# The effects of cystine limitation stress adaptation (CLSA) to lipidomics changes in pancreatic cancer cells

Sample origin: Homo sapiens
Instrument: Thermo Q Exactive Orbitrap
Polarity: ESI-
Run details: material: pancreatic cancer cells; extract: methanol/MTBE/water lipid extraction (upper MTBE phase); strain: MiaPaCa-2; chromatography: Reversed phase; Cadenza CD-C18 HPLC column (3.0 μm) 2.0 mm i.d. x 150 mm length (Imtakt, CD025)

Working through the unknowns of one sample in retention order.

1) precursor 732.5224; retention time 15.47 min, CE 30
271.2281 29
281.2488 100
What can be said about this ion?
Ranked ion formulas (unconfirmed): C39H75NO9P-, score 0.46.

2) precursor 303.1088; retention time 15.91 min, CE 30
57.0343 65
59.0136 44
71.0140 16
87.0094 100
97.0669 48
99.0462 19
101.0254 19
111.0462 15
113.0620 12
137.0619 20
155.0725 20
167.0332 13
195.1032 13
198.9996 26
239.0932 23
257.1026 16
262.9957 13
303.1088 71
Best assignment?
Neutral losses: CH2O2 to 257.1026, CH2O2 + H2O to 239.0932. Small ions: 87.0094 C3H3O3-, 71.0140 C3H3O2-, 59.0136 C2H3O2-, 57.0343 C3H5O-.

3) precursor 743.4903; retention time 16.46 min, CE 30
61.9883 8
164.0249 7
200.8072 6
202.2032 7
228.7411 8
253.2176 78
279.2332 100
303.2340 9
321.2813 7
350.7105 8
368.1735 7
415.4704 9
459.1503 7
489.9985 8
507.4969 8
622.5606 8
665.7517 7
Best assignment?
Likely formula C40H73O10P ([M-H]-, ion C40H72O10P-). Likely class: Glycerophospholipids. This scan alone may not settle the call. Confidence 0.93.
Peak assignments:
253.2176 C16H29O2-
279.2332 C18H31O2-
303.2340 C20H31O2-
321.2813 C21H37O2-

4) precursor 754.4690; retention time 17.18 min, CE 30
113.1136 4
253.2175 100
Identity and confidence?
Ranked ion formulas (unconfirmed): C47H64NO7-, score 0.65. The first would be C47H65NO7 as [M-H]-.

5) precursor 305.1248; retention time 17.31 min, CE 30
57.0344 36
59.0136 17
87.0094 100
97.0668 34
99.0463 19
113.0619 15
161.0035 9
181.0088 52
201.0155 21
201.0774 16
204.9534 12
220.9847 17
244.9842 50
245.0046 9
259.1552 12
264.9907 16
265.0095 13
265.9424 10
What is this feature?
Tentative composition C13H21O8-. This ion alone may not settle the call.

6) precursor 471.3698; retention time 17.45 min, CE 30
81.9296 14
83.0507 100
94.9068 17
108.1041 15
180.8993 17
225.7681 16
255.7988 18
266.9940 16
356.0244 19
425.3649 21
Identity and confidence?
Tentative composition C27H51O6-. Some main peaks are unassigned, so the spectrum may be mixed.

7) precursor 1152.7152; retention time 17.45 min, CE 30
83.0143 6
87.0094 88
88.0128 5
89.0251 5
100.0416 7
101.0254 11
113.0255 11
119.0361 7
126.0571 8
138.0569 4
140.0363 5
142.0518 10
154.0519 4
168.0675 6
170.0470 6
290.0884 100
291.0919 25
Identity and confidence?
[M-H]- of C57H104N2O21; a weak lead is GM3 d18:0/16:1, CCCCCCC=CCCCCCCCC(=O)NC(COC1OC(CO)C(OC2OC(CO)C(O)C(OC3(C(=O)O)CC(O)C(NC(C)=O)C(C(O)C(O)CO)O3)C2O)C(O)C1O)C(O)CCCCCCCCCCCCCCC or something close to it. Likely class: Sphingolipids. What was isolated is the M+1 isotope of that ion. Confidence 0.52.

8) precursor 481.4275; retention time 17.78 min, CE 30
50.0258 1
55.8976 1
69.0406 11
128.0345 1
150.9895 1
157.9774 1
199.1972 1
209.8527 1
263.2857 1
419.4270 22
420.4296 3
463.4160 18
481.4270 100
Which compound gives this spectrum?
Ion formula C30H57O4-; adduct and structure open. This scan alone may not settle the call. Confidence 0.93.
Chance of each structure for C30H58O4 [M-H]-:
Equisetolic acid, O=C(O)CCCCCCCCCCCCCCCCCCCCCCCCCCCCC(=O)O: 0.16
13,14-Dimethyloctacosanedioic acid, CC(CCCCCCCCCCCCCC(=O)O)C(C)CCCCCCCCCCCC(=O)O: 0.09
2-ethyl-2,3-dihexylhexadecanedioic acid, CCCCCCC(CCCCCCCCCCCCC(=O)O)C(CC)(CCCCCC)C(=O)O: 0.05
none of these: 0.70
Peak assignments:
419.4270 C29H55O- loss of CH2O3
463.4160 C30H55O3- loss of H2O
481.4270 C30H57O4- precursor

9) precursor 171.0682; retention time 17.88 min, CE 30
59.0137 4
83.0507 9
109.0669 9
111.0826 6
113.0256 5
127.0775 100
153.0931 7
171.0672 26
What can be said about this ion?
Likely formula C8H12O4 ([M-H]-, ion C8H11O4-). Confidence 0.78.
Peak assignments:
59.0137 C2H3O2-
83.0507 C5H7O- loss of C3H4O3
109.0669 C7H9O- loss of CH2O3
127.0775 C7H11O2- loss of CO2
171.0672 C8H11O4- precursor

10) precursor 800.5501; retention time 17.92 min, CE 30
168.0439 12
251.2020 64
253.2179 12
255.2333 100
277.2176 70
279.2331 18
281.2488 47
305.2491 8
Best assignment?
Tentative composition C43H79NO10P-. Likely class: Glycerophospholipids. Confidence 0.88.
Peak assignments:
168.0439 C4H11NO4P-
251.2020 C16H27O2-
253.2179 C16H29O2-
255.2333 C16H31O2-
277.2176 C18H29O2-
279.2331 C18H31O2-
281.2488 C18H33O2-
305.2491 C20H33O2-

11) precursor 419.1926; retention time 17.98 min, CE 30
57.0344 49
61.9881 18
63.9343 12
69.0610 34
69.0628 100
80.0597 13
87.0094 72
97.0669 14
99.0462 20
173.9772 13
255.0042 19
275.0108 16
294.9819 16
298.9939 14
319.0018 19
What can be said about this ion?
Tentative composition C19H31O10-. Some main peaks are unassigned, so the spectrum may be mixed.

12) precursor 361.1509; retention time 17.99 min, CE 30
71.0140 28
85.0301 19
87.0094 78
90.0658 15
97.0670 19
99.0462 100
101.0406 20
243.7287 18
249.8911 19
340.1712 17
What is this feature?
Small ions: 87.0094 C3H3O3-, 85.0301 C4H5O2-, 71.0140 C3H3O2-.

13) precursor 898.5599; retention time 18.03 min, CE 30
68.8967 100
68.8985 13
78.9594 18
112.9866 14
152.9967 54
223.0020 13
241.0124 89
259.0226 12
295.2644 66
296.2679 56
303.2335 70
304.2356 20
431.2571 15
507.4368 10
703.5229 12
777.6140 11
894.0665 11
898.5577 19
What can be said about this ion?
Tentative composition C51H81NO10P-. Confidence 0.58.
Peak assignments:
78.9594 O3P-
152.9967 C3H6O5P-
223.0020 C6H8O7P-
241.0124 C6H10O8P-
259.0226 C6H12O9P-
295.2644 C19H35O2-
303.2335 C20H31O2-
431.2571 C22H40O6P-
703.5229 C46H72O3P-
898.5577 C51H81NO10P- precursor

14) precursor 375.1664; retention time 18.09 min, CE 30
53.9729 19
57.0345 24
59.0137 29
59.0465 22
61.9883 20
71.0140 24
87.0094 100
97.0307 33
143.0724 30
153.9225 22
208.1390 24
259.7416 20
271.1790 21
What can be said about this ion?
Tentative composition C17H27O9-. Confidence 0.78.
Peak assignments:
57.0345 C3H5O-
59.0137 C2H3O2-
71.0140 C3H3O2-
87.0094 C3H3O3-
143.0724 C7H11O3-

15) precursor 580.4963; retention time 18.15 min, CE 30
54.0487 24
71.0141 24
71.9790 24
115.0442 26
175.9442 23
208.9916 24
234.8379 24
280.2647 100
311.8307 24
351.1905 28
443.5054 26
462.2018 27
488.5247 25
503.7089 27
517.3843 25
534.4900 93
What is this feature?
Tentative composition C35H66NO5-.

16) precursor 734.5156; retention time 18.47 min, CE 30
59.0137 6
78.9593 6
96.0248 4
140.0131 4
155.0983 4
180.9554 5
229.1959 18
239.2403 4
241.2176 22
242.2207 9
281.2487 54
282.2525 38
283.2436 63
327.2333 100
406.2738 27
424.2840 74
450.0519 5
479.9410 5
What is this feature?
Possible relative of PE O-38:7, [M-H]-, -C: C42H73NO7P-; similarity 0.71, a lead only. Small ions: 59.0137 C2H3O2-.

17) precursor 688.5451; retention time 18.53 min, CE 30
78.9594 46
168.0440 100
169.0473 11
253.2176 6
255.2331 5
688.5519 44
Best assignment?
A weak lead: SM 33:1;O2, C38H77N2O6P, [M-H]-. What was isolated is the M+1 isotope of that ion. Confidence 0.59.

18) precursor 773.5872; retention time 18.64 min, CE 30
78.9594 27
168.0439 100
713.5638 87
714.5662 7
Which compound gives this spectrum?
Likely formula C41H81N2O6P ([M+HCOO]-, ion C42H82N2O8P-). Likely class: Sphingolipids. Confidence 0.93.
Peak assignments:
78.9594 O3P-
168.0439 C4H11NO4P-
713.5638 C40H78N2O6P- loss of C2H4O2

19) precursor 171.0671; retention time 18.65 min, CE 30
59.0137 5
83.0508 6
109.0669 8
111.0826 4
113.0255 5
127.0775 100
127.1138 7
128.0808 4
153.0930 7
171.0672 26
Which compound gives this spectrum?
Likely formula C8H12O4 ([M-H]-, ion C8H11O4-). Confidence 0.78.
Peak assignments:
59.0137 C2H3O2-
83.0508 C5H7O- loss of C3H4O3
109.0669 C7H9O- loss of CH2O3
113.0255 C5H5O3- loss of C3H6O
127.0775 C7H11O2- loss of CO2
171.0672 C8H11O4- precursor

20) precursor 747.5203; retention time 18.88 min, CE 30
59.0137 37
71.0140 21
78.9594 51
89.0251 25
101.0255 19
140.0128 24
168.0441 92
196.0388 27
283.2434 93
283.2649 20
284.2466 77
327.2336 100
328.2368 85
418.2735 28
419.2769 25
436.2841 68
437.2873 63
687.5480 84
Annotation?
Tentative composition C40H76O10P-. This spectrum alone may not be enough to confirm it. Confidence 0.66.
Peak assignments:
59.0137 C2H3O2-
71.0140 C3H3O2-
78.9594 O3P-
89.0251 C3H5O3-
101.0255 C4H5O3-
196.0388 C9H8O5-•
283.2434 C21H31-
283.2649 C18H35O2-
327.2336 C22H31O2-
436.2841 C25H40O6-•

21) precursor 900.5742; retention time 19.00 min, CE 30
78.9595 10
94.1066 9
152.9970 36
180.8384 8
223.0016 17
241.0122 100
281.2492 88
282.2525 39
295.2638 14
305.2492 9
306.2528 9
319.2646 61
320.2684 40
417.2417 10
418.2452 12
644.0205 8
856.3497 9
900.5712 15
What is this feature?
A weak lead: PI 39:4, C48H85O13P, [M-H]-. What was isolated is the M+1 isotope of that ion. Confidence 0.65.

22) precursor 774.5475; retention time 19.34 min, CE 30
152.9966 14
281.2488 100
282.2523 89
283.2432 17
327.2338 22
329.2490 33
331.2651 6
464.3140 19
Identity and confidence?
A weak lead: PE O-40:7, C45H78NO7P, [M-H]-. Confidence 0.67.
Peak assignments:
152.9966 C3H6O5P-
281.2488 C18H33O2-
283.2432 C21H31-
327.2338 C22H31O2-
329.2490 C22H33O2-
331.2651 C22H35O2-
464.3140 C23H47NO6P-

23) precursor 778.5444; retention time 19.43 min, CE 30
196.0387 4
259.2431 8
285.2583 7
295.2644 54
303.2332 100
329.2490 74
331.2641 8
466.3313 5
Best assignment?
Likely formula C44H78NO8P ([M-H]-, ion C44H77NO8P-). Likely class: Glycerophospholipids. Confidence 0.92.
Peak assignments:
196.0387 C5H11NO5P-
259.2431 C19H31-
285.2583 C21H33-
295.2644 C19H35O2-
303.2332 C20H31O2-
329.2490 C22H33O2-
331.2641 C22H35O2-

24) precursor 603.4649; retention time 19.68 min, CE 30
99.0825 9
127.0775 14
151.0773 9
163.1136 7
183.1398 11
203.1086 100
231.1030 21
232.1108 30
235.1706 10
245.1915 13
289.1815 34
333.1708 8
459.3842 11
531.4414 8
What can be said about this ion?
Ranked ion formulas (unconfirmed): C37H63O6-, score 0.69. The first would be C37H64O6 as [M-H]-. If C37H63O6-: main product ions: 531.4414 C34H59O4-, 459.3842 C30H51O3-, 333.1708 C19H25O5-, 289.1815 C18H25O3-, 245.1915 C17H25O-, 235.1706 C15H23O2-, 231.1030 C14H15O3-, 203.1086 C13H15O2-, 183.1398 C11H19O2-, 163.1136 C11H15O-, 151.0773 C9H11O2-, 127.0775 C7H11O2-, 99.0825 C6H11O-.

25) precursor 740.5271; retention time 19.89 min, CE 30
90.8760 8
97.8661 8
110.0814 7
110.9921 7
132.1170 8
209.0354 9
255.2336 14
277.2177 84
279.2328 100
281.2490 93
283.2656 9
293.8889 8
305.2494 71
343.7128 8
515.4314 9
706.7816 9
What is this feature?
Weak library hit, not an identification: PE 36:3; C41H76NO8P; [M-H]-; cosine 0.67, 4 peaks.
